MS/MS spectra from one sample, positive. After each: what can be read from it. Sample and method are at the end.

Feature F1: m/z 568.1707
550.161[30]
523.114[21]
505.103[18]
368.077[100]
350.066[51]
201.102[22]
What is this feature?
Losses from the precursor: H2O to 550.161, C2H7N to 523.114. Candidate ion formulas, none certain: C31H26N3O8+ 0.22. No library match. Retention 2436 s.

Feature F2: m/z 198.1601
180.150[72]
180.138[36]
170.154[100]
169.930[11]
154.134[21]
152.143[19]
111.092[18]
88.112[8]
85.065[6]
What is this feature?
The ion is C10H20N3O+. Retention 2441 s.

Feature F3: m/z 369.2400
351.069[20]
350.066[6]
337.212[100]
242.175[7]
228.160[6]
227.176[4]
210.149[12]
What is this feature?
Tentative composition C19H33N2O5+. Retention 2501 s.
Peaks:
- 210.149 C12H20NO2+
- 227.176 C12H23N2O2+
- 228.160 C12H22NO3+
- 242.175 C13H24NO3+
- 337.212 C18H29N2O4+

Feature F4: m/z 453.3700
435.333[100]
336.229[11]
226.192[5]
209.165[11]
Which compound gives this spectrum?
Candidate ion formulas, none certain: C26H49N2O4+ 0.17. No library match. Retention 2390 s.

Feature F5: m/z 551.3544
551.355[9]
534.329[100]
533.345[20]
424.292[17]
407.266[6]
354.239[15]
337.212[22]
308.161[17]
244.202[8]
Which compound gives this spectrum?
Tentative composition C27H47N6O6+. Retention 2425 s.
Peaks:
- 244.202 C12H26N3O2+
- 308.161 C15H22N3O4+
- 337.212 C18H29N2O4+
- 354.239 C18H32N3O4+
- 407.266 C21H35N4O4+
- 424.292 C21H38N5O4+
- 533.345 C27H45N6O5+
- 534.329 C27H44N5O6+
- 551.355 precursor

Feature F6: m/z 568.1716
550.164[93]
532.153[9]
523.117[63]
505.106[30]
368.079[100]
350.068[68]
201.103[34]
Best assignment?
Losses from the precursor: H2O to 550.164, C2H7N to 523.117. Candidate ion formulas, none certain: C29H31NO9P+ 0.72; C31H26N3O8+ 0.21. The first would be C29H30NO9P as [M+H]+. Assuming C29H31NO9P+: assigned ions: 550.164 C29H29NO8P+, 532.153 C29H27NO7P+, 523.117 C27H24O9P+, 505.106 C27H22O8P+, 350.068 C19H12NO6+. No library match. Retention 2593 s.

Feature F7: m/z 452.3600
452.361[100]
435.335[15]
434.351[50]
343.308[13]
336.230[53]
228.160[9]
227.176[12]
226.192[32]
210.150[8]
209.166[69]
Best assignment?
Likely formula C24H45N5O3 ([M+H]+, ion C24H46N5O3+). Retention 2583 s.
Peaks:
- 209.166 C12H21N2O+
- 210.150 C12H20NO2+
- 226.192 C12H24N3O+
- 227.176 C12H23N2O2+
- 228.160 C12H22NO3+
- 336.230 C18H30N3O3+
- 343.308 C18H39N4O2+
- 434.351 C24H44N5O2+
- 435.335 C24H43N4O3+
- 452.361 precursor

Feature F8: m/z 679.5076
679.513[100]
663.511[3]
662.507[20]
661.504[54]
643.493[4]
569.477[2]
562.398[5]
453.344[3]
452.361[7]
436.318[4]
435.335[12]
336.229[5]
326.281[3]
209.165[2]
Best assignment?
Tentatively O=C1CCCCC(=O)NCCCCCCNC(=O)CCCCC(=O)NCCCCCCNC(=O)CCCCC(=O)NCCCCCCN1 (C36H66N6O6, [M+H]+). Retention 2586 s.
Structure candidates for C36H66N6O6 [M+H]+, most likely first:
- O=C1CCCCC(=O)NCCCCCCNC(=O)CCCCC(=O)NCCCCCCNC(=O)CCCCC(=O)NCCCCCCN1, p=0.63
- something else, p=0.37
Peaks:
- 209.165 C12H21N2O+
- 326.281 C18H36N3O2+
- 336.229 C18H30N3O3+
- 435.335 C24H43N4O3+
- 436.318 C24H42N3O4+
- 452.361 C24H46N5O3+
- 453.344 C24H45N4O4+
- 562.398 C30H52N5O5+
- 643.493 C36H63N6O4+
- 661.504 C36H65N6O5+
- 679.513 precursor

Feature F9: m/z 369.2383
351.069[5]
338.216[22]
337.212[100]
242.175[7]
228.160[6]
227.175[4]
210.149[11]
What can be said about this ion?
Likely formula C19H32N2O5 ([M+H]+, ion C19H33N2O5+). Retention 2523 s.
Peaks:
- 210.149 C12H20NO2+
- 227.175 C12H23N2O2+
- 228.160 C12H22NO3+
- 242.175 C13H24NO3+
- 337.212 C18H29N2O4+

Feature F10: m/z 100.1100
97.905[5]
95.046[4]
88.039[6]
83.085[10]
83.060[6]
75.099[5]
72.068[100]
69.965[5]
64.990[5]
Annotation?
Small ions: 83.085 C6H11+. No confident formula. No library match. Retention 2444 s.

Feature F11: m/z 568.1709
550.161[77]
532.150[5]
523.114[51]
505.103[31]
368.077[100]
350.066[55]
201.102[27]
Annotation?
Losses from the precursor: H2O to 550.161, C2H7N to 523.114. Candidate ion formulas, none certain: C31H26N3O8+ 0.26. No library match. Retention 2628 s.

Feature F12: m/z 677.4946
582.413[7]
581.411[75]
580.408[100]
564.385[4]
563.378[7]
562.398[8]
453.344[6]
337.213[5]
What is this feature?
Candidate ion formulas, none certain: C35H69N2O10+ 0.65. The first would be C35H68N2O10 as [M+H]+. Assuming C35H69N2O10+: peaks explained: 580.408 C29H58NO10+, 563.378 C29H55O10+, 453.344 C23H49O8+, 337.213 C18H29N2O4+. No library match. Retention 2404 s.

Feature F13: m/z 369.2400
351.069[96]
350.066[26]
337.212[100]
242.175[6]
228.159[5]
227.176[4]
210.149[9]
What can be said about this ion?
Tentative composition C19H33N2O5+. Much of the strong signal is not assigned to this ion. Retention 2632 s.

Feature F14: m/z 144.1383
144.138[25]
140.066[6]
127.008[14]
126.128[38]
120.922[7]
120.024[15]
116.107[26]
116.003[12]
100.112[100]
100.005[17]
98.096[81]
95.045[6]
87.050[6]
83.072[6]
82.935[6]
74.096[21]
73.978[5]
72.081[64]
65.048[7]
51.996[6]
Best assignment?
Likely formula C8H17NO ([M+H]+, ion C8H18NO+). Retention 2336 s.
Structure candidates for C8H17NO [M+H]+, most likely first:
- 3-(diethylamino)butan-2-one, CCN(CC)C(C)C(C)=O, p=0.13
- something else, p=0.87
Peaks:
- 72.081 C4H10N+
- 74.096 C4H12N+
- 98.096 C6H12N+
- 100.112 C6H14N+
- 116.107 C6H14NO+
- 126.128 C8H16N+
- 144.138 precursor

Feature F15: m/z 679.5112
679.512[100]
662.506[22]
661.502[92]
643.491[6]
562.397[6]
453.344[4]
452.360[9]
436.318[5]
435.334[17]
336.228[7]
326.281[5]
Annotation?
Tentatively O=C1CCCCC(=O)NCCCCCCNC(=O)CCCCC(=O)NCCCCCCNC(=O)CCCCC(=O)NCCCCCCN1 (C36H66N6O6, [M+H]+). Retention 2524 s.
Structure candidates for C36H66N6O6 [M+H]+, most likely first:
- O=C1CCCCC(=O)NCCCCCCNC(=O)CCCCC(=O)NCCCCCCNC(=O)CCCCC(=O)NCCCCCCN1, p=0.64
- something else, p=0.36
Peaks:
- 326.281 C18H36N3O2+
- 336.228 C18H30N3O3+
- 435.334 C24H43N4O3+
- 436.318 C24H42N3O4+
- 452.360 C24H46N5O3+
- 453.344 C24H45N4O4+
- 562.397 C30H52N5O5+
- 643.491 C36H63N6O4+
- 661.502 C36H65N6O5+
- 679.512 precursor

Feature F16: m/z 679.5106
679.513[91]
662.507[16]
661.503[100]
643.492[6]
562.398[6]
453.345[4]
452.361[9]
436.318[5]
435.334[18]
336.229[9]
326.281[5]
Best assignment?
Tentatively O=C1CCCCC(=O)NCCCCCCNC(=O)CCCCC(=O)NCCCCCCNC(=O)CCCCC(=O)NCCCCCCN1 (C36H66N6O6, [M+H]+). Retention 2460 s.
Structure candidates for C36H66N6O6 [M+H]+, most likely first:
- O=C1CCCCC(=O)NCCCCCCNC(=O)CCCCC(=O)NCCCCCCNC(=O)CCCCC(=O)NCCCCCCN1, p=0.64
- something else, p=0.36
Peaks:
- 326.281 C18H36N3O2+
- 336.229 C18H30N3O3+
- 435.334 C24H43N4O3+
- 436.318 C24H42N3O4+
- 452.361 C24H46N5O3+
- 453.345 C24H45N4O4+
- 562.398 C30H52N5O5+
- 643.492 C36H63N6O4+
- 661.503 C36H65N6O5+
- 679.513 precursor

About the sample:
Source given for the study: environmental samples
Acquired on: LTQ Orbitrap Velos Pro
Preparation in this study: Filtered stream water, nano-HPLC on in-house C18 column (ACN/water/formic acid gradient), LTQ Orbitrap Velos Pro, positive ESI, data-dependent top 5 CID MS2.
Setting: Laurel stream
Microcosm type: abiotic
Material: stream water
Health: hydraulic fracturing impacted
Time: day 7
Treatment: DBNPA biocide
Title: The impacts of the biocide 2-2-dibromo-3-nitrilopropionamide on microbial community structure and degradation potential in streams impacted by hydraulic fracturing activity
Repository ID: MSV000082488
